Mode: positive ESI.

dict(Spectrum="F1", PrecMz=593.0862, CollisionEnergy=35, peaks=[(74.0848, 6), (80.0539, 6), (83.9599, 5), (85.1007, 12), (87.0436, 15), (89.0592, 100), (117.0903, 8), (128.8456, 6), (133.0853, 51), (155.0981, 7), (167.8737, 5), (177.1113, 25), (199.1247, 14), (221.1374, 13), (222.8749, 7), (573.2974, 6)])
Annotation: Unassigned. The spectrum may be mixed. Eluted at 0.2 min.

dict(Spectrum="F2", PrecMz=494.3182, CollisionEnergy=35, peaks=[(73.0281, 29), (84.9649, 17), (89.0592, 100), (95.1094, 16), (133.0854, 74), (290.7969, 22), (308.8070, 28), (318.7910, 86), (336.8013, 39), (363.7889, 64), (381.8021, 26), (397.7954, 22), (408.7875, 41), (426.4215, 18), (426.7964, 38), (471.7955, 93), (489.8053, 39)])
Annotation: Unassigned. The spectrum may be mixed. Eluted at 0.3 min.

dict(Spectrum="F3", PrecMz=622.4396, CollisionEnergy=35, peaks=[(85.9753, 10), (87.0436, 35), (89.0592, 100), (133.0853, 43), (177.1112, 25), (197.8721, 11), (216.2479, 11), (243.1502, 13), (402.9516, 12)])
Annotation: Formula candidates: C30H66NNaO8P+ (70% of fragment height). The spectrum may be mixed. Eluted at 1.1 min.

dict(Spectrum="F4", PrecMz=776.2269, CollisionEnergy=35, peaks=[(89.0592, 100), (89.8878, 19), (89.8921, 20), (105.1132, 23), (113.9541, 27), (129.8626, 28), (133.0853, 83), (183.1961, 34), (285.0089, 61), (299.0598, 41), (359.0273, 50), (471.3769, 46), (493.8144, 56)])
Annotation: Reads as siloxane background ion. This scan alone may not settle the call. (p = 0.93) The spectrum may be mixed. Eluted at 1.6 min.

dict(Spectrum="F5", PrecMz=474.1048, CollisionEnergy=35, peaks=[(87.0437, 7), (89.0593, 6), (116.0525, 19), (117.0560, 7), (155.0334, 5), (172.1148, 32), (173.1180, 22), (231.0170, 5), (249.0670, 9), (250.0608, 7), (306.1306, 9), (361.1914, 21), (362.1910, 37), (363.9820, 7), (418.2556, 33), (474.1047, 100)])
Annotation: No confident match or formula. Eluted at 1.6 min.

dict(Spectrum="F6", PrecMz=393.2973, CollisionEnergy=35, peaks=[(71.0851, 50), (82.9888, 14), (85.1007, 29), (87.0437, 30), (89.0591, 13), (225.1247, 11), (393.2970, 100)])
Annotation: [M+Na]+ of C22H42O4; best candidate, uncertain: Di(2-ethylhexyl) adipate, CCCCC(CC)COC(=O)CCCCC(=O)OCC(CC)CCCC. This ion alone may not settle the call. (p = 0.67). Eluted at 1.7 min.
Peak formulas, by exact mass: 393.2970 = C22H42NaO4+ precursor; 87.0437 = C4H7O2+; 85.1007 = C6H13+; 71.0851 = C5H11+

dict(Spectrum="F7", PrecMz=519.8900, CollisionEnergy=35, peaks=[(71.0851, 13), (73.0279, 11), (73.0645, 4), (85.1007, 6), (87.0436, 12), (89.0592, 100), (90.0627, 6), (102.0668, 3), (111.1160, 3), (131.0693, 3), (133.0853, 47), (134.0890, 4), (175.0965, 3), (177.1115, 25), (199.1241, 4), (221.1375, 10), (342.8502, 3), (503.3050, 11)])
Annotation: Unassigned. Eluted at 1.9 min.

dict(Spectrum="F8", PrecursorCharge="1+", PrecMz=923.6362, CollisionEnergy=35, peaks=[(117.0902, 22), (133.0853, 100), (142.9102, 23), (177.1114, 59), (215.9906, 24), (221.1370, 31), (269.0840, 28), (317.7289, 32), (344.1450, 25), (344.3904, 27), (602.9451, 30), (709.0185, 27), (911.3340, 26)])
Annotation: Reads as multiply charged ion. This ion alone may not settle the call. (p = 0.90). Eluted at 2.0 min.

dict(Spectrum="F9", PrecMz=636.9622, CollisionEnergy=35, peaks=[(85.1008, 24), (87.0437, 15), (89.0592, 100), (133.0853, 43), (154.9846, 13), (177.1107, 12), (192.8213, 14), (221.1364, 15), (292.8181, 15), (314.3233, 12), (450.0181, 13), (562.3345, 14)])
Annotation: Not annotated. Eluted at 2.0 min.

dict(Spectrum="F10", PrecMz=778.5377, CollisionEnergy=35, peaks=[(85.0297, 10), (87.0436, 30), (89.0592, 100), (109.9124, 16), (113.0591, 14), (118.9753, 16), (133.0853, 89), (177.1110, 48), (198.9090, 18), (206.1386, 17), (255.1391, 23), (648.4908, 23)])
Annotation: Unknown. Eluted at 2.0 min.

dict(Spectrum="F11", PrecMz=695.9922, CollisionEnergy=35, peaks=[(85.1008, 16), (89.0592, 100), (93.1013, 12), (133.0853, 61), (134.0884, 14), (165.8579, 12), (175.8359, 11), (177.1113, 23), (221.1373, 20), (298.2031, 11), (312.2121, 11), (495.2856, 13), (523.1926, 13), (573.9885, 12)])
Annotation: No confident match or formula. Eluted at 2.1 min.

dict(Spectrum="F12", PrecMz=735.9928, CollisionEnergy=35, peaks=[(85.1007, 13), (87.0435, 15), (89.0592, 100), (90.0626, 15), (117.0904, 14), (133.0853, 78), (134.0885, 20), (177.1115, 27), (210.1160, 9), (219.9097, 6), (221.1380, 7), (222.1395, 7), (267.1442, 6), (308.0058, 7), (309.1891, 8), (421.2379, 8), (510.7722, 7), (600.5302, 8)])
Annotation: Unassigned. The spectrum may be mixed. Eluted at 2.1 min.

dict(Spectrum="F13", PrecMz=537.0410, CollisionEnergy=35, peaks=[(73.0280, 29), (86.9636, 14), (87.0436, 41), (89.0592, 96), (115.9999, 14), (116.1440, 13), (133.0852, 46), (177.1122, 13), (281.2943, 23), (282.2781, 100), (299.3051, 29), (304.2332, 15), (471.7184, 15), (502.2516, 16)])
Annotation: No confident match or formula. Eluted at 2.1 min.

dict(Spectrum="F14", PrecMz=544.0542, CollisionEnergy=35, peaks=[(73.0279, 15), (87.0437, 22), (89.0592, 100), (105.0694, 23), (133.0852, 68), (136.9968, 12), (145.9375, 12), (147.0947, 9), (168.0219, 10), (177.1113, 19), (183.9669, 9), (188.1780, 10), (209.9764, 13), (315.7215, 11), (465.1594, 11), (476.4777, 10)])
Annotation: Unassigned. The spectrum may be mixed. Eluted at 2.2 min.

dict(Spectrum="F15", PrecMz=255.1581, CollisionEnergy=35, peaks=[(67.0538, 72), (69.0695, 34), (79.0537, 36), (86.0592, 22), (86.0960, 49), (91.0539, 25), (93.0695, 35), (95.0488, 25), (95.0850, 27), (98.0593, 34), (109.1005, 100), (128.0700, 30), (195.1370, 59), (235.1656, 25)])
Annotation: Mass differences fit C2H4O2 to 195.1370, C6H10O4 to 109.1005. Eluted at 2.2 min.

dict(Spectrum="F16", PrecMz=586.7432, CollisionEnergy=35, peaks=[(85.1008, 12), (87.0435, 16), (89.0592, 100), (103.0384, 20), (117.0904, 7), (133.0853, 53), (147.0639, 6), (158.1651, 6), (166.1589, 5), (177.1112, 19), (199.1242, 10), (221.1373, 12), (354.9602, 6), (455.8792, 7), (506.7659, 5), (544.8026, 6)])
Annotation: Reads as multiply charged ion. This ion alone may not settle the call. (p = 0.90) The spectrum may be mixed. Eluted at 2.2 min.

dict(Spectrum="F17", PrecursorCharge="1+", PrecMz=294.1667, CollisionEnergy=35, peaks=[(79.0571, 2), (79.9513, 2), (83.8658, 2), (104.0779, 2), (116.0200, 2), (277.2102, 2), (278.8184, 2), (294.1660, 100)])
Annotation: The ion is C14H25NNaO4+. This ion alone may not settle the call. Eluted at 2.2 min.

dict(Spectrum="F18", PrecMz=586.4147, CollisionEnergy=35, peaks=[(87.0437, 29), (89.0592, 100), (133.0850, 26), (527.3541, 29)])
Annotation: Ion formula probably C28H60NO11+. This spectrum alone may not be enough to confirm it. (p = 0.54). Eluted at 2.3 min.
Peak formulas, by exact mass: 133.0850 = C6H13O3+; 89.0592 = C4H9O2+; 87.0437 = C4H7O2+
Possible structures for C28H56O11 [M+NH4]+ (probability): CCCCCCCCCC(=O)OCCOCCOCCOCCOCCOCCOCCOCCOCCO (0.33); something else (0.67)

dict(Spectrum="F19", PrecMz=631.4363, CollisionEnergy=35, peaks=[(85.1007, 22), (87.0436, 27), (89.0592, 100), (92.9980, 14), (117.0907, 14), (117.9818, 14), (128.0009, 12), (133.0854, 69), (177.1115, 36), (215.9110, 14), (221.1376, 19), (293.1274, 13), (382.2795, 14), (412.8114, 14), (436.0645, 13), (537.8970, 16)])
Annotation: Not annotated. The spectrum may be mixed. Eluted at 2.3 min.

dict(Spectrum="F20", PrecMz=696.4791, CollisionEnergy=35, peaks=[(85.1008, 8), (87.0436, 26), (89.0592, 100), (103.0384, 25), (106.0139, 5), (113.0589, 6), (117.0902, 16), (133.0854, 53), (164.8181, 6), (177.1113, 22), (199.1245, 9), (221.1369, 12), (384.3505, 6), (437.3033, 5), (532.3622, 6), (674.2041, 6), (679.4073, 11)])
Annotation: No annotation. The spectrum may be mixed. Eluted at 2.3 min.

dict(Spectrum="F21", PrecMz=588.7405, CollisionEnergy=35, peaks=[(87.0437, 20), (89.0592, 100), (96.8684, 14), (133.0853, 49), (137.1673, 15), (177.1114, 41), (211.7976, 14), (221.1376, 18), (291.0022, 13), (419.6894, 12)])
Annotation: Unassigned. The spectrum may be mixed. Eluted at 2.4 min.

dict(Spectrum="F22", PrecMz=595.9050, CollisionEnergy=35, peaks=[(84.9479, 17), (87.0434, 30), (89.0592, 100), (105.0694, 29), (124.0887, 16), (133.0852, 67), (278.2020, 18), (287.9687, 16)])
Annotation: Not annotated. The spectrum may be mixed. Eluted at 2.5 min.

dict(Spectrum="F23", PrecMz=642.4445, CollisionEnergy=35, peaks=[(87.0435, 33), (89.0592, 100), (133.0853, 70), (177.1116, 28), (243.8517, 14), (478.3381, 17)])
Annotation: Unassigned. Eluted at 2.6 min.

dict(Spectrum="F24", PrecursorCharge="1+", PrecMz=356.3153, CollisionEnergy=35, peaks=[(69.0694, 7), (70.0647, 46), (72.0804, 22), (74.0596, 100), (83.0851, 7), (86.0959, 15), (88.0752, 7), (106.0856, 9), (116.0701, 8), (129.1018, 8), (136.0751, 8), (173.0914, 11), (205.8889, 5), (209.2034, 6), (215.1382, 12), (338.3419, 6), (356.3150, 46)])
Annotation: The ion is C21H42NO3+. This scan alone may not settle the call. (p = 0.96) The spectrum may be mixed. Eluted at 2.6 min.
Peak formulas, by exact mass: 356.3150 = C21H42NO3+ precursor; 136.0751 = C8H10NO+; 116.0701 = C5H10NO2+; 106.0856 = C4H12NO2+; 88.0752 = C4H10NO+; 86.0959 = C5H12N+; 83.0851 = C6H11+; 74.0596 = C3H8NO+; 72.0804 = C4H10N+; 70.0647 = C4H8N+; 69.0694 = C5H9+

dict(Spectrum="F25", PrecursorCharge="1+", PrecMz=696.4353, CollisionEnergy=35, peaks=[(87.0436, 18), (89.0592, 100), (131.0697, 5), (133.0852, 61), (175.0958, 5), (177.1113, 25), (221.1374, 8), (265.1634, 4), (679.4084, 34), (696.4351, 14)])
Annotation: [M+NH4]+ of C30H62O16, probably HO-PEG15-OH, OCCOCCOCCOCCOCCOCCOCCOCCOCCOCCOCCOCCOCCOCCOCCO. Class: Organooxygen compounds. (p = 0.87). Eluted at 2.7 min.
Peak formulas, by exact mass: 696.4351 = C30H66NO16+ precursor; 679.4084 = C30H63O16+; 265.1634 = C12H25O6+ (*CCOCCOCCOCCOCCOCCO); 221.1374 = C10H21O5+ (*CCOCCOCCOCCOCCO); 177.1113 = C8H17O4+ (*CCOCCOCCOCCO); 175.0958 = C8H15O4+; 133.0852 = C6H13O3+ (*CCOCCOCCO); 131.0697 = C6H11O3+; 89.0592 = C4H9O2+ (*CCOCCO); 87.0436 = C4H7O2+
Possible structures for C30H62O16 [M+NH4]+ (probability): HO-PEG15-OH, OCCOCCOCCOCCOCCOCCOCCOCCOCCOCCOCCOCCOCCOCCOCCO (0.87); something else (0.13)

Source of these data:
Sample origin: Homo sapiens
Instrument: Obitrap ID-X Tribrid
Study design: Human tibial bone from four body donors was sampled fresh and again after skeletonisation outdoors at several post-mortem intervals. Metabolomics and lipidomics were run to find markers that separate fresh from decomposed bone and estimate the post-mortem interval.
This injection: clinical group: deceased body donor; method: HILIC, positive ESI, metabolomics; time: 790 days post-mortem; decomposition stage: Skeletonised; material: tibial bone
Dataset: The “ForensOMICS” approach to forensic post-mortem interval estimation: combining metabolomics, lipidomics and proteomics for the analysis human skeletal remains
